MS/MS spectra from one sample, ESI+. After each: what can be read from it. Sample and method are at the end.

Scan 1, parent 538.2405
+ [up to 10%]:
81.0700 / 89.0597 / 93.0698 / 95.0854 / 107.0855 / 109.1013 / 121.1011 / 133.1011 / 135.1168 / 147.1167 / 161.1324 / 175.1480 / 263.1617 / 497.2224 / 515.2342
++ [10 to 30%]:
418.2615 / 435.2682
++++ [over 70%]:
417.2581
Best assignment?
Fragments with one fitting formula: 161.1324 C12H17+, 147.1167 C11H15+, 135.1168 C10H15+, 121.1011 C9H13+, 109.1013 C8H13+, 107.0855 C8H11+, 95.0854 C7H11+, 93.0698 C7H9+, 89.0597 C4H9O2+, 81.0700 C6H9+. No formula scored well. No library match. RT 4.6 min.

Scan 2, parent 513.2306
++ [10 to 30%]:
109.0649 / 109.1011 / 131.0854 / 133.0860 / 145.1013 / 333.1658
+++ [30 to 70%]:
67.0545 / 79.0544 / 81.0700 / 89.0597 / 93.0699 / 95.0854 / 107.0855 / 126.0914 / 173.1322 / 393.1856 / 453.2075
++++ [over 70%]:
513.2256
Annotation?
Fragments with one fitting formula: 173.1322 C13H17+, 145.1013 C11H13+, 131.0854 C10H11+, 126.0914 C7H12NO+, 109.1011 C8H13+, 109.0649 C7H9O+, 107.0855 C8H11+, 95.0854 C7H11+, 93.0699 C7H9+, 89.0597 C4H9O2+, 81.0700 C6H9+, 79.0544 C6H7+, 67.0545 C5H7+. No formula scored well. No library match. RT 4.8 min.

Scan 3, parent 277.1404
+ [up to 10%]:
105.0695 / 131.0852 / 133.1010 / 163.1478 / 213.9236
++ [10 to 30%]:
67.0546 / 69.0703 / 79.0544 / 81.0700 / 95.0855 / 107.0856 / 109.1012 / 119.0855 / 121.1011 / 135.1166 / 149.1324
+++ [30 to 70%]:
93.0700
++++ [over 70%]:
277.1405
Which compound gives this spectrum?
Ion C14H22NaO4+, likely [M+Na]+ of C14H22O4; structure open. RT 4.7 min.
Peak assignments: 277.1405 C14H22NaO4+ precursor | 163.1478 C12H19+ (C2H3NaO4 lost) | 149.1324 C11H17+ (C3H5NaO4 lost) | 135.1166 C10H15+ (C4H7NaO4 lost) | 131.0852 C10H11+ (C4H11NaO4 lost) | 121.1011 C9H13+ (C5H9NaO4 lost) | 119.0855 C9H11+ (C5H11NaO4 lost) | 109.1012 C8H13+ (C6H9NaO4 lost) | 107.0856 C8H11+ (C6H11NaO4 lost) | 105.0695 C8H9+ (C6H13NaO4 lost) | 95.0855 C7H11+ (C7H11NaO4 lost) | 93.0700 C7H9+ (C7H13NaO4 lost) | 81.0700 C6H9+ (C8H13NaO4 lost) | 79.0544 C6H7+ (C8H15NaO4 lost) | 69.0703 C5H9+ | 67.0546 C5H7+

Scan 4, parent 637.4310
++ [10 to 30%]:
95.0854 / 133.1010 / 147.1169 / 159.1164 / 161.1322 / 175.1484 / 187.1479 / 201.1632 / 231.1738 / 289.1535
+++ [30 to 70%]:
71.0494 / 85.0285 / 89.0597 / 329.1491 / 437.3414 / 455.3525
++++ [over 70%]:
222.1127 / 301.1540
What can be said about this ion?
Ion C36H61O9+, likely [M+H]+ of C36H60O9; structure open. RT 4.6 min.
Peak assignments: 455.3525 C30H47O3+ (C6H14O6 lost) | 231.1738 C16H23O+ | 201.1632 C15H21+ | 187.1479 C14H19+ | 175.1484 C13H19+ | 161.1322 C12H17+ | 159.1164 C12H15+ | 147.1169 C11H15+ | 95.0854 C7H11+ | 85.0285 C4H5O2+ | 71.0494 C4H7O+

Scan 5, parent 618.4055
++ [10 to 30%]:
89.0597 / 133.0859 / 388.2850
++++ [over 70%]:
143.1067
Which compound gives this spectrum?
Likely CCCCCC(=O)OCCOCCOCCOCCOCCOCCOCCOCCOCCOCCOCCO (C28H56O13, [M+NH4]+). RT 4.6 min.
Ranked candidates for C28H56O13 [M+NH4]+: CCCCCC(=O)OCCOCCOCCOCCOCCOCCOCCOCCOCCOCCOCCO 0.71 | CCC(C)(C)C(=O)OCCOCCOCCOCCOCCOCCOCCOCCOCCOCCOCCO 0.03 | not listed 0.26
Peak assignments: 143.1067 C8H15O2+ (*CCOC(=O)CCCCC) | 89.0597 C4H9O2+ (*CCOCCO)

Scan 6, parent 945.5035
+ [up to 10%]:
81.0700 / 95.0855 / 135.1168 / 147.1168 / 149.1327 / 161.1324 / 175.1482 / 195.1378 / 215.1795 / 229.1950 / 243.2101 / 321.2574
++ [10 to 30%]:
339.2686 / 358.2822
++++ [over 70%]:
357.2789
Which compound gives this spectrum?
[2M+H]+ of C24H40O7S; a weak lead is CC(CCC(=O)O)C1CCC2C3CCC4CC(OS(=O)(=O)O)CCC4(C)C3CC(O)C12C or something close to it. Another ion of the same compound would help confirm this. RT 4.6 min.
Peak assignments: 357.2789 C24H37O2+ | 339.2686 C24H35O+ | 321.2574 C24H33+ | 243.2101 C18H27+ | 229.1950 C17H25+ | 215.1795 C16H23+ | 195.1378 C12H19O2+ | 175.1482 C13H19+ | 161.1324 C12H17+ | 149.1327 C11H17+ | 147.1168 C11H15+ | 135.1168 C10H15+ | 95.0855 C7H11+ | 81.0700 C6H9+

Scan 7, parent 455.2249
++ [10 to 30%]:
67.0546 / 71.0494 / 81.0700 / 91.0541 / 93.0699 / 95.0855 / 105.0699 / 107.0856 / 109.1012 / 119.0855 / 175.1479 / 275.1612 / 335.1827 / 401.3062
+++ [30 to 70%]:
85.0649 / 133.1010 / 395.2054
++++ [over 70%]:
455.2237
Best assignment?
Ion C21H36NaO9+, likely [M+Na]+ of C21H36O9; structure open. RT 4.7 min.
Peak assignments: 455.2237 C21H36NaO9+ precursor | 335.1827 C17H28NaO5+ (C4H8O4 lost) | 275.1612 C15H24NaO3+ (C6H12O6 lost) | 175.1479 C13H19+ | 119.0855 C9H11+ | 109.1012 C8H13+ | 107.0856 C8H11+ | 105.0699 C8H9+ | 95.0855 C7H11+ | 93.0699 C7H9+ | 91.0541 C7H7+ | 85.0649 C5H9O+ | 81.0700 C6H9+ | 71.0494 C4H7O+ | 67.0546 C5H7+

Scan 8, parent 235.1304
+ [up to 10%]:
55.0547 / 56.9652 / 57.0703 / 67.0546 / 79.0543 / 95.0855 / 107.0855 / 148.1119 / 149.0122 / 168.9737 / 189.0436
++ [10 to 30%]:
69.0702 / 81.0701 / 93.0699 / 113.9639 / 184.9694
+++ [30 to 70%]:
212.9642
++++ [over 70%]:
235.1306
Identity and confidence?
Best ion formula, uncertain: C12H20NaO3+. RT 4.7 min.
Peak assignments: 235.1306 C12H20NaO3+ precursor | 107.0855 C8H11+ (C4H9NaO3 lost) | 95.0855 C7H11+ (C5H9NaO3 lost) | 93.0699 C7H9+ (C5H11NaO3 lost) | 81.0701 C6H9+ (C6H11NaO3 lost) | 79.0543 C6H7+ (C6H13NaO3 lost) | 69.0702 C5H9+ (C7H11NaO3 lost) | 67.0546 C5H7+ (C7H13NaO3 lost) | 57.0703 C4H9+ (C8H11NaO3 lost) | 55.0547 C4H7+ (C8H13NaO3 lost)

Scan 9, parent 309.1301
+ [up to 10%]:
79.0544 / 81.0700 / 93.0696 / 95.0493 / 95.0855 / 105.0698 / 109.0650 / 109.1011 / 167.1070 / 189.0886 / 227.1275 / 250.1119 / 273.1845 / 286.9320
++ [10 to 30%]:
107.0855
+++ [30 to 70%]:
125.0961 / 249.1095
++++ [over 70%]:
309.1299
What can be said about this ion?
Ion C14H22NaO6+, likely [M+Na]+ of C14H22O6; structure open. A better scan would help confirm this. RT 4.7 min.
Peak assignments: 309.1299 C14H22NaO6+ precursor | 249.1095 C12H18NaO4+ (C2H4O2 lost) | 227.1275 C12H19O4+ (C2H3NaO2 lost) | 189.0886 C10H14NaO2+ (C4H8O4 lost) | 167.1070 C10H15O2+ (C4H7NaO4 lost) | 125.0961 C8H13O+ (C6H9NaO5 lost) | 109.1011 C8H13+ | 109.0650 C7H9O+ | 107.0855 C8H11+ | 105.0698 C8H9+ | 95.0855 C7H11+ | 95.0493 C6H7O+ | 93.0696 C7H9+ | 81.0700 C6H9+ | 79.0544 C6H7+

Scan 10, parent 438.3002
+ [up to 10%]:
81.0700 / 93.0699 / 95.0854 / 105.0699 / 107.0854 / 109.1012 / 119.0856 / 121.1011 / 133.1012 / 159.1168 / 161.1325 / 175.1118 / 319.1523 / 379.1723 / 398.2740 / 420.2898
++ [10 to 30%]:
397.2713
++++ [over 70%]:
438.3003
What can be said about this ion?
Neutral losses: H2O to 420.2898. Fragments with one fitting formula: 161.1325 C12H17+, 159.1168 C12H15+, 121.1011 C9H13+, 119.0856 C9H11+, 109.1012 C8H13+, 107.0854 C8H11+, 105.0699 C8H9+, 95.0854 C7H11+, 93.0699 C7H9+, 81.0700 C6H9+. No formula scored well. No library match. RT 4.6 min.

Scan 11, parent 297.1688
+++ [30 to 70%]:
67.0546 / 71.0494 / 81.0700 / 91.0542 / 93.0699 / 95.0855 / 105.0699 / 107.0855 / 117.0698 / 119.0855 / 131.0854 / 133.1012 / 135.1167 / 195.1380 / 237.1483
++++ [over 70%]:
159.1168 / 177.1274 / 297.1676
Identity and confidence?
Neutral losses: C2H4O2 to 237.1483, C6H10O5 to 135.1167. Fragments with one fitting formula: 159.1168 C12H15+, 135.1167 C10H15+, 131.0854 C10H11+, 119.0855 C9H11+, 117.0698 C9H9+, 107.0855 C8H11+, 105.0699 C8H9+, 95.0855 C7H11+, 93.0699 C7H9+, 91.0542 C7H7+, 81.0700 C6H9+, 71.0494 C4H7O+, 67.0546 C5H7+. No formula scored well. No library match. RT 4.7 min.

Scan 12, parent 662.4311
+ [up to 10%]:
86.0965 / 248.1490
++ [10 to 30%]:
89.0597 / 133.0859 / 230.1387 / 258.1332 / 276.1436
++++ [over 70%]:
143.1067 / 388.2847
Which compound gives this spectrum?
[M+NH4]+ of C30H60O14; best candidate, uncertain: CCCCCC(=O)OCCOCCOCCOCCOCCOCCOCCOCCOCCOCCOCCOCCO. A better scan would help confirm this. RT 4.6 min.
Ranked candidates for C30H60O14 [M+NH4]+: CCCCCC(=O)OCCOCCOCCOCCOCCOCCOCCOCCOCCOCCOCCOCCO 0.64 | not listed 0.36
Peak assignments: 276.1436 C12H22NO6+ | 258.1332 C12H20NO5+ | 248.1490 C11H22NO5+ | 230.1387 C11H20NO4+ | 143.1067 C8H15O2+ | 89.0597 C4H9O2+

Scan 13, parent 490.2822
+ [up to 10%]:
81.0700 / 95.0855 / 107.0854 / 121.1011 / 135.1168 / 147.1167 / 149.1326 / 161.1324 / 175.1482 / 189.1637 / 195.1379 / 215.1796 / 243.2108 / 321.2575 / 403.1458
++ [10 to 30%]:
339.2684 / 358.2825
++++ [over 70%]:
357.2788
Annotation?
The ion is C24H44NO7S+. RT 4.6 min.

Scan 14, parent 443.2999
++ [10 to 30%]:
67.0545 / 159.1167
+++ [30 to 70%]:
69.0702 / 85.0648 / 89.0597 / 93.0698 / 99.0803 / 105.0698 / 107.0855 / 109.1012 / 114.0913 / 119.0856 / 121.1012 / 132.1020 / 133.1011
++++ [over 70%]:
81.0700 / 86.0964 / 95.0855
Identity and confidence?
Fragments with one fitting formula: 159.1167 C12H15+, 132.1020 C6H14NO2+, 121.1012 C9H13+, 119.0856 C9H11+, 114.0913 C6H12NO+, 109.1012 C8H13+, 107.0855 C8H11+, 105.0698 C8H9+, 99.0803 C6H11O+, 95.0855 C7H11+, 93.0698 C7H9+, 89.0597 C4H9O2+, 86.0964 C5H12N+, 85.0648 C5H9O+, 81.0700 C6H9+, 69.0702 C5H9+, 67.0545 C5H7+. No formula scored well. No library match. RT 4.7 min.

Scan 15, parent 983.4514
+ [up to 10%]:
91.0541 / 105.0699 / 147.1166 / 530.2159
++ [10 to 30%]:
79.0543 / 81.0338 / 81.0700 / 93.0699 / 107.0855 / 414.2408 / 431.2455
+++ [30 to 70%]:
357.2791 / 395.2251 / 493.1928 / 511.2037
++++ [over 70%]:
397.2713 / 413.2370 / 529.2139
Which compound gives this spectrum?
Fragments with one fitting formula: 147.1166 C11H15+, 107.0855 C8H11+, 105.0699 C8H9+, 93.0699 C7H9+, 91.0541 C7H7+, 81.0700 C6H9+, 81.0338 C5H5O+, 79.0543 C6H7+. No formula scored well. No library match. RT 4.6 min.

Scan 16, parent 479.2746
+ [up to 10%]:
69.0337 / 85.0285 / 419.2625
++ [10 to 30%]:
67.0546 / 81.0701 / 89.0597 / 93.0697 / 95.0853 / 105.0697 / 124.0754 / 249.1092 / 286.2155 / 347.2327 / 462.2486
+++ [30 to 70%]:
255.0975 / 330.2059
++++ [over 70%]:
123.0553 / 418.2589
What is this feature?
Best ion formula, uncertain: C25H39N2O7+. RT 4.7 min.
Peak assignments: 462.2486 C25H36NO7+ (NH3 lost) | 418.2589 C24H36NO5+ (CH3NO2 lost) | 347.2327 C20H31N2O3+ (C5H8O4 lost) | 330.2059 C20H28NO3+ (C5H11NO4 lost) | 286.2155 C19H28NO+ (C6H11NO6 lost) | 255.0975 C11H15N2O5+ | 124.0754 C7H10NO+ | 123.0553 C6H7N2O+ | 105.0697 C8H9+ | 95.0853 C7H11+ | 93.0697 C7H9+ | 85.0285 C4H5O2+ | 81.0701 C6H9+ | 69.0337 C4H5O+ | 67.0546 C5H7+

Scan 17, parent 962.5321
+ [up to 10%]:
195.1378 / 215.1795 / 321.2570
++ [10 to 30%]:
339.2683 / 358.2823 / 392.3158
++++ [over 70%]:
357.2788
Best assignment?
Likely CC(CCC(=O)O)C1CCC2C3CCC4CC(OS(=O)(=O)O)CCC4(C)C3CC(O)C12C or a close isomer (C24H40O7S, [2M+NH4]+). Another ion of the same compound would help confirm this. RT 4.6 min.
Peak assignments: 392.3158 C24H42NO3+ | 357.2788 C24H37O2+ | 339.2683 C24H35O+ | 321.2570 C24H33+ | 215.1795 C16H23+ | 195.1378 C12H19O2+

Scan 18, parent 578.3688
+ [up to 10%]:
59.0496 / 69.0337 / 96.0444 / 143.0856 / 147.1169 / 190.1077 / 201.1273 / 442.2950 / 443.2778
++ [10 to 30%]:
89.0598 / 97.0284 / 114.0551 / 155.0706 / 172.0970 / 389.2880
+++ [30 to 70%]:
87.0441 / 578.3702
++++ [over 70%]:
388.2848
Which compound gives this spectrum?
Best ion formula, uncertain: C32H52NO8+. RT 4.7 min.
Peak assignments: 578.3702 C32H52NO8+ precursor | 443.2778 C27H39O5+ (C5H13NO3 lost) | 442.2950 C27H40NO4+ (C5H12O4 lost) | 388.2848 C24H38NO3+ (C8H14O5 lost) | 201.1273 C14H17O+ | 190.1077 C8H16NO4+ | 172.0970 C8H14NO3+ | 155.0706 C8H11O3+ | 147.1169 C11H15+ | 143.0856 C11H11+ | 114.0551 C5H8NO2+ | 97.0284 C5H5O2+ | 96.0444 C5H6NO+ | 87.0441 C4H7O2+ | 69.0337 C4H5O+ | 59.0496 C3H7O+

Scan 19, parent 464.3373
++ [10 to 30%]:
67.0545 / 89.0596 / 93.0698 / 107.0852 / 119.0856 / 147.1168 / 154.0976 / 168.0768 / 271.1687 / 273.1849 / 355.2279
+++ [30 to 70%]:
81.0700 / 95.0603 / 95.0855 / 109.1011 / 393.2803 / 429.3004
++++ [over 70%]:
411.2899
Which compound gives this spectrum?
Ion C27H46NO5+, likely [M+NH4]+ of C27H42O5; structure open. RT 4.6 min.
Peak assignments: 429.3004 C27H41O4+ (H2O + NH3 lost) | 411.2899 C27H39O3+ (2 H2O + NH3 lost) | 393.2803 C27H37O2+ (H9NO3 lost) | 273.1849 C18H25O2+ (C9H21NO3 lost) | 147.1168 C11H15+ | 119.0856 C9H11+ | 109.1011 C8H13+ | 107.0852 C8H11+ | 95.0855 C7H11+ | 93.0698 C7H9+ | 81.0700 C6H9+ | 67.0545 C5H7+

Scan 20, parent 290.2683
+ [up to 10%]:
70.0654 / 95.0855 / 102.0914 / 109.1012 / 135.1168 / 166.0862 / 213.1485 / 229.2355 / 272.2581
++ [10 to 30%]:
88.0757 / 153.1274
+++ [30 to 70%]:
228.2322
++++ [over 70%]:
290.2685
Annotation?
Likely 2-[decyl-[2-(2-hydroxyethoxy)ethyl]amino]ethanol, CCCCCCCCCCN(CCO)CCOCCO or a close isomer (C16H35NO3, [M+H]+). Class: Organonitrogen compounds. RT 4.7 min.
Ranked candidates for C16H35NO3 [M+H]+: 2-[decyl-[2-(2-hydroxyethoxy)ethyl]amino]ethanol, CCCCCCCCCCN(CCO)CCOCCO 0.73 | not listed 0.27
Peak assignments: 290.2685 C16H36NO3+ precursor | 272.2581 C16H34NO2+ (H2O lost) | 228.2322 C14H30NO+ (C2H6O2 lost) | 153.1274 C10H17O+ (C6H19NO2 lost) | 135.1168 C10H15+ (C6H21NO3 lost) | 109.1012 C8H13+ (C8H23NO3 lost) | 102.0914 C5H12NO+ (C11H24O2 lost) | 95.0855 C7H11+ (C9H25NO3 lost) | 88.0757 C4H10NO+ | 70.0654 C4H8N+

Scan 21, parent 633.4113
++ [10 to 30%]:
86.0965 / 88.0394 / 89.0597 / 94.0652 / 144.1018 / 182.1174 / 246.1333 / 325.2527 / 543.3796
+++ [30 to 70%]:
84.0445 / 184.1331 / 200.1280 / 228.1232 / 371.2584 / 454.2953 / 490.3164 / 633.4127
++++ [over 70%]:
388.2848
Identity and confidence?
Fragments with one fitting formula: 144.1018 C7H14NO2+, 94.0652 C6H8N+, 89.0597 C4H9O2+, 88.0394 C3H6NO2+, 86.0965 C5H12N+, 84.0445 C4H6NO+. Ranked ion formulas (unconfirmed): C35H57N2O8+ 0.42. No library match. RT 4.6 min.

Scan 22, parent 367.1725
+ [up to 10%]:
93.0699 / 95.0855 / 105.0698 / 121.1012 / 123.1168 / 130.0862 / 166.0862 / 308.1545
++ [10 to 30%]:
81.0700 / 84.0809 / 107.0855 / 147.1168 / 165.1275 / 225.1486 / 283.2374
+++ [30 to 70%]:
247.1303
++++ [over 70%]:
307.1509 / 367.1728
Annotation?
Neutral losses: C2H4O2 to 307.1509. Fragments with one fitting formula: 165.1275 C11H17O+, 147.1168 C11H15+, 130.0862 C6H12NO2+, 121.1012 C9H13+, 107.0855 C8H11+, 105.0698 C8H9+, 95.0855 C7H11+, 93.0699 C7H9+, 84.0809 C5H10N+, 81.0700 C6H9+. No formula scored well. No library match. RT 4.6 min.

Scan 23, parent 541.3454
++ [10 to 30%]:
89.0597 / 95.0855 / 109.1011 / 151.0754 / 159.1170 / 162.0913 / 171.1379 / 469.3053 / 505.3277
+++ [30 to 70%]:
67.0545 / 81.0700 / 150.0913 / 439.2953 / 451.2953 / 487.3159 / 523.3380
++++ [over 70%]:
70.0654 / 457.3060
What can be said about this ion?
Best ion formula, uncertain: C28H49N2O8+. RT 4.8 min.
Peak assignments: 523.3380 C28H47N2O7+ (H2O lost) | 505.3277 C28H45N2O6+ (2 H2O lost) | 487.3159 C28H43N2O5+ (3 H2O lost) | 469.3053 C28H41N2O4+ (H8O4 lost) | 457.3060 C27H41N2O4+ (CH8O4 lost) | 451.2953 C28H39N2O3+ (H10O5 lost) | 439.2953 C27H39N2O3+ (CH10O5 lost) | 171.1379 C10H19O2+ | 162.0913 C10H12NO+ | 159.1170 C12H15+ | 151.0754 C9H11O2+ | 150.0913 C9H12NO+ | 109.1011 C8H13+ | 95.0855 C7H11+ | 81.0700 C6H9+ | 70.0654 C4H8N+ | 67.0545 C5H7+

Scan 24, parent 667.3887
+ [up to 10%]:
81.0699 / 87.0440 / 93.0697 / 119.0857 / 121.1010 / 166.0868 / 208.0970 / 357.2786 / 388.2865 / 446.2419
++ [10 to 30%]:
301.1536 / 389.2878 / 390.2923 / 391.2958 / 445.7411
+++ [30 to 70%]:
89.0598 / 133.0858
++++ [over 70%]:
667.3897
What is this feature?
[M+Na]+ of C30H60O14; best candidate, uncertain: CCCCCC(=O)OCCOCCOCCOCCOCCOCCOCCOCCOCCOCCOCCOCCO. Another ion of the same compound would help confirm this. RT 4.6 min.
Peak assignments: 667.3897 C30H60NaO14+ precursor | 357.2786 C24H37O2+ | 121.1010 C9H13+ | 119.0857 C9H11+ | 93.0697 C7H9+ | 89.0598 C4H9O2+ | 87.0440 C4H7O2+ | 81.0699 C6H9+

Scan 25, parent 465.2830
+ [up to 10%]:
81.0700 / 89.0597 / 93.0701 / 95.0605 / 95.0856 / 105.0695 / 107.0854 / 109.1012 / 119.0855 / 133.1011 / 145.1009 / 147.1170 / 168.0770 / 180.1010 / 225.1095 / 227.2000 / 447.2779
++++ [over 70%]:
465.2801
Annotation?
Fragments with one fitting formula: 147.1170 C11H15+, 145.1009 C11H13+, 119.0855 C9H11+, 109.1012 C8H13+, 107.0854 C8H11+, 105.0695 C8H9+, 95.0856 C7H11+, 95.0605 C5H7N2+, 93.0701 C7H9+, 89.0597 C4H9O2+, 81.0700 C6H9+. No formula scored well. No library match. RT 4.6 min.

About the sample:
Organism: Homo sapiens
Mass spectrometer: Q Exactive
Study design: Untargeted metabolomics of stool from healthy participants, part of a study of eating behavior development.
Sample: extract: ethanol-water (9:1); material: stool; method: C18 RP-UHPLC, Q Exactive, positive mode; clinical group: healthy
Project: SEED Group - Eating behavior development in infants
